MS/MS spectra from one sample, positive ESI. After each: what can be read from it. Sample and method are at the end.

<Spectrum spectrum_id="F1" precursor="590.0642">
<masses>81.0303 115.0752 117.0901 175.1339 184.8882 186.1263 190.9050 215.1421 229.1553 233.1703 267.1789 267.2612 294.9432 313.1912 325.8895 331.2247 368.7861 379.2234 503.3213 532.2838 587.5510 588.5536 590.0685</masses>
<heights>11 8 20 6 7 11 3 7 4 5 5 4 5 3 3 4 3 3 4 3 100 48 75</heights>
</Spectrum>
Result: Reads as inorganic or metal-containing ion. Confidence 0.80. tR 8.8 min.

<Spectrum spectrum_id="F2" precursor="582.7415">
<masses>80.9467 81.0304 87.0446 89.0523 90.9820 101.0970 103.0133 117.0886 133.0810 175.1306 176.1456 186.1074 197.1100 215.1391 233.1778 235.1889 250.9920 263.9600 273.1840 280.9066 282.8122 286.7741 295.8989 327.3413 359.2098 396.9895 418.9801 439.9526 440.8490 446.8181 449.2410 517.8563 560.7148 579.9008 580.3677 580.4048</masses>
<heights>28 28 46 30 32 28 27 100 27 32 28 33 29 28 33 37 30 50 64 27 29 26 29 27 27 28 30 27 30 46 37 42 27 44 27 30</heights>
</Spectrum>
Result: Low-mass fragments fit 101.0970 C6H13O+, 87.0446 C4H7O2+. tR 8.8 min.

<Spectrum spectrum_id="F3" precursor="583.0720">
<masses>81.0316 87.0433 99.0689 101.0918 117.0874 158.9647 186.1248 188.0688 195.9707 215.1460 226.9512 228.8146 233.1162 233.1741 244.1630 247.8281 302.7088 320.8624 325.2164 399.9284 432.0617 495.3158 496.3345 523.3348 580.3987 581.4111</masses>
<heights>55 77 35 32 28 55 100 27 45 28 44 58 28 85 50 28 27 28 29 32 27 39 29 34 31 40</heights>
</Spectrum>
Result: Reads as inorganic or metal-containing ion. This scan alone may not settle the call. Confidence 0.65. tR 8.8 min.

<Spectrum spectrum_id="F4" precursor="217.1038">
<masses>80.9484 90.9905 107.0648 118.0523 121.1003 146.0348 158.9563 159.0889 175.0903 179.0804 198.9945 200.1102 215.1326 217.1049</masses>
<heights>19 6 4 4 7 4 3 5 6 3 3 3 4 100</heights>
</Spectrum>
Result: Reads as inorganic or metal-containing ion. This scan alone may not settle the call. Confidence 0.74. tR 8.9 min.

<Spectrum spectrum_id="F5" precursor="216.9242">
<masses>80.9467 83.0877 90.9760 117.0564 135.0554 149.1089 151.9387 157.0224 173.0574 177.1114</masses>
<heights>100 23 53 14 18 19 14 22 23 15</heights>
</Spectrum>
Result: Likely salt cluster ion: C2H2O4ClNa4+. This scan alone may not settle the call. Confidence 0.88. tR 9.0 min.

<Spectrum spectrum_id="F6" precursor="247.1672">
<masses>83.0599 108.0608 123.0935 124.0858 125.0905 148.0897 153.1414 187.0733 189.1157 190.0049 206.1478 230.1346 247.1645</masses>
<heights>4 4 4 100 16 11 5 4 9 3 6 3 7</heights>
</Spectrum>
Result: Tentative composition C12H19N6+. This scan alone may not settle the call. Confidence 0.80. tR 9.1 min.
Peak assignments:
m/z 83.0599 C4H7N2+ loss of C8H12N4
m/z 124.0858 C6H10N3+ loss of C6H9N3
m/z 247.1645 C12H19N6+ precursor

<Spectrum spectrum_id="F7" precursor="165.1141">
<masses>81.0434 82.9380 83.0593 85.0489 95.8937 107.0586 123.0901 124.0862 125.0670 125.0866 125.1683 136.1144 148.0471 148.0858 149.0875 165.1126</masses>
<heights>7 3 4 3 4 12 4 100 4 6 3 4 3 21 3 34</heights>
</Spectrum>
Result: Tentative composition C8H13N4+. This scan alone may not settle the call. Confidence 0.73. tR 9.1 min.
Peak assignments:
m/z 124.0862 C6H10N3+ loss of C2H3N
m/z 148.0858 C8H10N3+ loss of NH3
m/z 165.1126 C8H13N4+ precursor

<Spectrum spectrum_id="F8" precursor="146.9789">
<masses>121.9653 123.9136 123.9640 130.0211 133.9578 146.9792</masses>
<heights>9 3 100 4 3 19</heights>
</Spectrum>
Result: Reads as inorganic or metal-containing ion. Confidence 0.80. tR 9.1 min.

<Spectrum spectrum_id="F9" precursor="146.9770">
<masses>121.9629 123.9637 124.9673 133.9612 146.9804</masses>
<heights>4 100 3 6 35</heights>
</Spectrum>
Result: Reads as inorganic or metal-containing ion. Confidence 0.80. tR 9.2 min.

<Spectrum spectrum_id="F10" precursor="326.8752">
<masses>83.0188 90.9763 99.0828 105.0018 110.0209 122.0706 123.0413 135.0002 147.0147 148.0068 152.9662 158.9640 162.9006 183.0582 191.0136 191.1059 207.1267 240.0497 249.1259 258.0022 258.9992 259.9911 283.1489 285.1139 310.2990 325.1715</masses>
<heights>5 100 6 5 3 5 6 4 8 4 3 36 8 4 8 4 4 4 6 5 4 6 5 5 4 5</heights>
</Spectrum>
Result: Likely salt cluster ion: C2H6O6Cl2Na4K+. This scan alone may not settle the call. Confidence 0.92. tR 9.2 min.

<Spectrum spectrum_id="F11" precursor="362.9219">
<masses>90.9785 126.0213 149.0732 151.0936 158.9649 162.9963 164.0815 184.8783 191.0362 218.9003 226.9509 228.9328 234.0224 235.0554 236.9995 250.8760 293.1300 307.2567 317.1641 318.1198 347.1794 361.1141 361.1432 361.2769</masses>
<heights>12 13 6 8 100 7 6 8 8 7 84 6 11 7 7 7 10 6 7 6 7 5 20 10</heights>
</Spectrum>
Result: Reads as inorganic or metal-containing ion. This scan alone may not settle the call. Confidence 0.58. tR 9.2 min.

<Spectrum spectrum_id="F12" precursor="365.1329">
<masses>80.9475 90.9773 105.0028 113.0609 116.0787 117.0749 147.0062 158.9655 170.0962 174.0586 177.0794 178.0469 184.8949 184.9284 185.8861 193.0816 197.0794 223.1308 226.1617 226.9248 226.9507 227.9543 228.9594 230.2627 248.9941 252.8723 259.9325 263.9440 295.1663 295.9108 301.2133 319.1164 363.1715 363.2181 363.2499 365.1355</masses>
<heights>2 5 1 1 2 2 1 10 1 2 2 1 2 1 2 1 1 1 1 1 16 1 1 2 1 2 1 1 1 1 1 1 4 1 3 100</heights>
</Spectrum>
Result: Low-mass fragments fit 170.0962 C12H12N+, 113.0609 C6H9O2+. tR 9.2 min.

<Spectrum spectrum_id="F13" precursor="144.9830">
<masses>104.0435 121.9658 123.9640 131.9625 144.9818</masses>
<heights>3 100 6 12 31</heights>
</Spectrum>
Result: Tentative composition C5H2N2NaS+. This spectrum alone may not be enough to confirm it. Much of the strong signal is not assigned to this ion. tR 9.2 min.

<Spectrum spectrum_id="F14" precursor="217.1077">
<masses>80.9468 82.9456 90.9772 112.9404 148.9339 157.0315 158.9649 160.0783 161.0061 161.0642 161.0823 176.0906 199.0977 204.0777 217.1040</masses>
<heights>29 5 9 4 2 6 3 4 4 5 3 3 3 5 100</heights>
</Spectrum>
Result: Reads as inorganic or metal-containing ion. This scan alone may not settle the call. Confidence 0.68. tR 9.2 min.

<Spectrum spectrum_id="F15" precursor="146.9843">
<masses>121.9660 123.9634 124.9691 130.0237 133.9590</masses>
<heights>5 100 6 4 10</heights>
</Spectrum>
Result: Reads as inorganic or metal-containing ion. Confidence 0.80. tR 9.2 min.

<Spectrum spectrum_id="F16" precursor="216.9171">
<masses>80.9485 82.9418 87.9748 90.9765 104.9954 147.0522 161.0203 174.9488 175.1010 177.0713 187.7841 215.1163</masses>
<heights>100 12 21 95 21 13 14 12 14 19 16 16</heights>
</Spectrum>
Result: Reads as inorganic or metal-containing ion. This scan alone may not settle the call. Confidence 0.66. tR 9.2 min.

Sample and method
Mass spectrometer: impact
Preparation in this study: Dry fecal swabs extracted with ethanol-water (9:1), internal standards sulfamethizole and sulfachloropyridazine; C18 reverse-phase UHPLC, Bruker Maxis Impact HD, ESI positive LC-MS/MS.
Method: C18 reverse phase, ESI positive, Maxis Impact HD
Run type: standard
Study: Malawi Legume Study
Accession: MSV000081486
